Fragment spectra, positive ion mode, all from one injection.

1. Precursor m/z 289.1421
# Tall, above 33% of base peak
209.1138 [C10H18NaO3+]
# Medium, 8-33%
287.0710, 247.1025, 211.0919 [C9H16NaO4+], 210.1189, 209.0792, 193.0838, 191.1001
# Short, below 8%
289.1383 [C15H22NaO4+ (precursor)], 170.0771
Result: Ion formula probably C15H22NaO4+. This ion alone may not settle the call. (p = 0.69). tR 2.7 min.

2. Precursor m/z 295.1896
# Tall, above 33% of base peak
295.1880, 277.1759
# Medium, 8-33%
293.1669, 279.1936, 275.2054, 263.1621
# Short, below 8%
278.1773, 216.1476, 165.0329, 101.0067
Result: Ion formula probably C17H27O4+. A better scan would help confirm this. tR 3.6 min.

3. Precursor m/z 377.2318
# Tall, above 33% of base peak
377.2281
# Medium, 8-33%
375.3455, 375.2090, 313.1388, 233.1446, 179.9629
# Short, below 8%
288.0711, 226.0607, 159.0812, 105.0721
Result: Ion formula probably C20H34NaO5+. A better scan would help confirm this. tR 4.2 min.

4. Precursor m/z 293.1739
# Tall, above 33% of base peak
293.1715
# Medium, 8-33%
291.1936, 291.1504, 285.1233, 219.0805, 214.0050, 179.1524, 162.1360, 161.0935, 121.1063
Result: Ion formula probably C17H25O4+. A better scan would help confirm this. tR 4.2 min.

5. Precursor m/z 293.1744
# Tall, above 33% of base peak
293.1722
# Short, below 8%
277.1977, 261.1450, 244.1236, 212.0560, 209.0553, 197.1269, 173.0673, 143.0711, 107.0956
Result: Ion formula probably C17H25O4+. A better scan would help confirm this. tR 4.3 min.

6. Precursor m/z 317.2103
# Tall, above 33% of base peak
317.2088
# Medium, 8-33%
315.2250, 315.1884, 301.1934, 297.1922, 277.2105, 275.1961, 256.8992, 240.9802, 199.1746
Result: Ion formula probably C20H29O3+. A better scan would help confirm this. tR 4.6 min.

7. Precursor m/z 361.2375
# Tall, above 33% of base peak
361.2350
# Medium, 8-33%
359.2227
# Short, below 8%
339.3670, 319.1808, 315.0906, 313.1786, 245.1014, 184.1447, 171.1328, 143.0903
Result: Ion formula probably C22H33O4+. A better scan would help confirm this. tR 5.4 min.

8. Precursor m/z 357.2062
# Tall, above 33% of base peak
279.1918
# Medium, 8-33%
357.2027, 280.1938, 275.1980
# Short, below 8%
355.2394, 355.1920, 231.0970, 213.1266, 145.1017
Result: Ion formula probably C20H30NaO4+. A better scan would help confirm this. tR 5.7 min.

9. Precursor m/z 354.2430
# Tall, above 33% of base peak
279.1923 [C17H27O3+]
# Medium, 8-33%
354.2384, 329.1435, 311.1240, 297.1144, 191.0645
# Short, below 8%
331.1375, 316.2002, 247.0115, 242.1342
Result: [M+NH4]+ of C20H29FO3; best candidate, uncertain: Fluoxymesterone, CC1(O)CCC2C3CCC4=CC(=O)CCC4(C)C3(F)C(O)CC21C. (p = 0.61). tR 5.7 min.
Ranked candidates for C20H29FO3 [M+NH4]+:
- Fluoxymesterone, CC1(O)CCC2C3CCC4=CC(=O)CCC4(C)C3(F)C(O)CC21C (0.61)
- other (0.39)

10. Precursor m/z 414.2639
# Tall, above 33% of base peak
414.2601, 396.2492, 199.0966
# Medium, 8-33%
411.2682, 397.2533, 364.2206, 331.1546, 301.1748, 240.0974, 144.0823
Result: Ion formula probably C25H36NO4+. A better scan would help confirm this. tR 5.7 min.

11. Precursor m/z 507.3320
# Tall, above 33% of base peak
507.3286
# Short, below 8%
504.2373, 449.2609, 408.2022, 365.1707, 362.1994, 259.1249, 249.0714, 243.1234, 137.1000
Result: Ion formula probably C29H47O7+. A better scan would help confirm this. tR 6.5 min.

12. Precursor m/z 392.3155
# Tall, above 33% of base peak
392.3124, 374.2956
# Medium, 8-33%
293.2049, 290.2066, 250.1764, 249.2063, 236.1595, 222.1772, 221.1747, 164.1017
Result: Ion formula probably C24H42NO3+. A better scan would help confirm this. Much of the strong signal is not assigned to this ion. tR 7.5 min.

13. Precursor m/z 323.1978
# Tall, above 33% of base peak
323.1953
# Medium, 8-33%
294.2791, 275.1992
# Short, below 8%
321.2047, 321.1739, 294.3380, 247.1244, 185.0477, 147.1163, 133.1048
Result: Ion formula probably C20H28NaO2+. This ion alone may not settle the call. tR 7.6 min.

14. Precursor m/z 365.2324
# Tall, above 33% of base peak
365.2288 [C19H34NaO5+ (precursor)]
# Medium, 8-33%
321.2027, 279.1905 [C15H28NaO3+]
# Short, below 8%
322.2071, 275.1568, 261.1801 [C15H26NaO2+], 240.0853, 205.0915, 161.1365, 158.9636
Result: Likely formula C19H34O5 ([M+Na]+, ion C19H34NaO5+). A better scan would help confirm this. (p = 0.76). tR 7.9 min.

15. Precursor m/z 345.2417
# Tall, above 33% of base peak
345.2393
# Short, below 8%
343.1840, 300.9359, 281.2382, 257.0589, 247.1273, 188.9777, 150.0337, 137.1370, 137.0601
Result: Ion formula probably C22H33O3+. A better scan would help confirm this. tR 8.1 min.

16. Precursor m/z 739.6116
# Tall, above 33% of base peak
381.2980
# Medium, 8-33%
423.3391, 382.2995
# Short, below 8%
736.4729, 698.0839, 652.3057, 650.4466, 383.3040, 379.2783 [C21H40NaO4+], 378.2830
Result: Ion formula probably C42H84NaO8+. A better scan would help confirm this. (p = 0.64). tR 9.1 min.

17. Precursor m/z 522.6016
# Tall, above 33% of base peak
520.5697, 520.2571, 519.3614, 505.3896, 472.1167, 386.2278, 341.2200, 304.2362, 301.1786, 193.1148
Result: Ion formula probably C36H76N+. A better scan would help confirm this. tR 9.2 min.

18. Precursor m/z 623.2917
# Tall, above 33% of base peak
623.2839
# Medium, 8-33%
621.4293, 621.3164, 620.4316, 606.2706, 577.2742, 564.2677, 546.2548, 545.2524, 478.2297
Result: Ion formula probably C36H39N4O6+. A better scan would help confirm this. tR 9.3 min.

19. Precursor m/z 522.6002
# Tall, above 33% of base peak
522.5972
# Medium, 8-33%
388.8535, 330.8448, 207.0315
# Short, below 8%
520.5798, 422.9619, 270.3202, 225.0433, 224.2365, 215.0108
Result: Ion formula probably C36H76N+. A better scan would help confirm this. tR 9.8 min.

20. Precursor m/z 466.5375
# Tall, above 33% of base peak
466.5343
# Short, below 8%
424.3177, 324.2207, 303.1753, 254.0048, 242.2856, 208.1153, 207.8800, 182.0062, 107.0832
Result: Ion formula probably C32H68N+. A better scan would help confirm this. tR 9.9 min.

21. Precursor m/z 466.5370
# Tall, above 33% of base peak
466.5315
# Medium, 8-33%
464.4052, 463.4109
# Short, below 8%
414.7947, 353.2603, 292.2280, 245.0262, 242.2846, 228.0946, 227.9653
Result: Ion formula probably C32H68N+. A better scan would help confirm this. tR 10.5 min.

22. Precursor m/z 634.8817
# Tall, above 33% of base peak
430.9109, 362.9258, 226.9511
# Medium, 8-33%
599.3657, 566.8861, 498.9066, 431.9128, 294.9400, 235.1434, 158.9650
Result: Reads as inorganic or metal-containing ion. (p = 0.80). tR 10.7 min.

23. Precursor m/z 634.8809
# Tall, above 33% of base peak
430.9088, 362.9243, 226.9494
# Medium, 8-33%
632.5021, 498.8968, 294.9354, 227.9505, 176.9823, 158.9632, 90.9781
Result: Reads as inorganic or metal-containing ion. (p = 0.80). tR 10.9 min.

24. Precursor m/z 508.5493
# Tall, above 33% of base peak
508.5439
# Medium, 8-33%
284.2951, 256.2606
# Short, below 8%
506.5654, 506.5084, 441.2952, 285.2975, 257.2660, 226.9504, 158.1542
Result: Ion formula probably C34H70NO+. tR 11.3 min.

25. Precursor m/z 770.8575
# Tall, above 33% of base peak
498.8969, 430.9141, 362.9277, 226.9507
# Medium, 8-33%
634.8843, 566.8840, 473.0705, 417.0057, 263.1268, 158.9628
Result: Likely salt cluster ion: C11H7O18F6Na10+. A better scan would help confirm this. (p = 0.87). tR 11.4 min.

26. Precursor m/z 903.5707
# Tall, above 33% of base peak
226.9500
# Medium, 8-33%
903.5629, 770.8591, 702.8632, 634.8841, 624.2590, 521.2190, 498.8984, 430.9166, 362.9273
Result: Ion formula probably C55H75N4O7+. A better scan would help confirm this. Much of the strong signal is not assigned to this ion. tR 11.5 min.

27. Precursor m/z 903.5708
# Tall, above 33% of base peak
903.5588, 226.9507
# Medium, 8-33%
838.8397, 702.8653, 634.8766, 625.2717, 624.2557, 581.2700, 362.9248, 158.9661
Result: Ion formula probably C55H75N4O7+. A better scan would help confirm this. Much of the strong signal is not assigned to this ion. tR 11.5 min.

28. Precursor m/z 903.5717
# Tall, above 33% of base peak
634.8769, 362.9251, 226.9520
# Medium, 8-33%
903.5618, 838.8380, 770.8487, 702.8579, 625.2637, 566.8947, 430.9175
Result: Ion formula probably C55H75N4O7+. A better scan would help confirm this. Much of the strong signal is not assigned to this ion. tR 11.5 min.

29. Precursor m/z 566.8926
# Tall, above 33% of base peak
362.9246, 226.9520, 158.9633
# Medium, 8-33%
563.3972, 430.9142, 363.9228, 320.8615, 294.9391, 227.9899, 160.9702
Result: Reads as inorganic or metal-containing ion. (p = 0.80). tR 11.6 min.

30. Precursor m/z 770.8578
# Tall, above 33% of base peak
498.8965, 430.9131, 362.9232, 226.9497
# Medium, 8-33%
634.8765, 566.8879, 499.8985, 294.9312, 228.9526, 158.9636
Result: Likely salt cluster ion: C11H7O18F6Na10+. (p = 0.90). tR 11.9 min.

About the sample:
Sample origin: Cyanobacteria
MS platform: maXis
Preparation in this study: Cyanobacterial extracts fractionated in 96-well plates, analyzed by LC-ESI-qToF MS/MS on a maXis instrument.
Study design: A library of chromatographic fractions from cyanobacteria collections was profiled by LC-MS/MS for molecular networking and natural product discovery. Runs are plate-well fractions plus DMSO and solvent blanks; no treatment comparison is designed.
Method: LC-ESI-qToF MS/MS, maXis
Dataset: Cyanobacteria
